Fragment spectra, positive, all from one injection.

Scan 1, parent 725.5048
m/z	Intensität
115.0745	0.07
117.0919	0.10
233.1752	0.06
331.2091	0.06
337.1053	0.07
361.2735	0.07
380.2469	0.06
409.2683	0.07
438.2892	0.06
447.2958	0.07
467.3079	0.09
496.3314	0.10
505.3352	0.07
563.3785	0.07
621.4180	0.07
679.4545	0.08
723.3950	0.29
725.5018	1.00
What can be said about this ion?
Mass differences fit C2H6O to 679.4545. Formula: undetermined. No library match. tR 561 s.

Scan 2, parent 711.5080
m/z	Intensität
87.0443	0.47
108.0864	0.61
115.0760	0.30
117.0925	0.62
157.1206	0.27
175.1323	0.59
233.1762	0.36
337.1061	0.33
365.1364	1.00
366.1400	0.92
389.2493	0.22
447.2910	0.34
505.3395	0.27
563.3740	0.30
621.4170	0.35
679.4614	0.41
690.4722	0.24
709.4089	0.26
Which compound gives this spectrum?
Fragments with one fitting formula: 117.0925 C6H13O2+, 87.0443 C4H7O2+. Formula: undetermined. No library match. tR 562 s.

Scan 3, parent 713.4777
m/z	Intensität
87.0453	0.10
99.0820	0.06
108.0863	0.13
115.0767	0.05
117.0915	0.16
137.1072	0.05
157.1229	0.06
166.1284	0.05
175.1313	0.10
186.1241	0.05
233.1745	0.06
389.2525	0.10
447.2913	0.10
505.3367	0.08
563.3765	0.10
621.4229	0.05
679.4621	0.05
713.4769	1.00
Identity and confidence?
Fragments with one fitting formula: 115.0767 C6H11O2+, 99.0820 C6H11O+, 87.0453 C4H7O2+. Formula: undetermined. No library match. tR 565 s.

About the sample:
Organism or sample type: Homo sapiens
MS platform: maXis
Preparation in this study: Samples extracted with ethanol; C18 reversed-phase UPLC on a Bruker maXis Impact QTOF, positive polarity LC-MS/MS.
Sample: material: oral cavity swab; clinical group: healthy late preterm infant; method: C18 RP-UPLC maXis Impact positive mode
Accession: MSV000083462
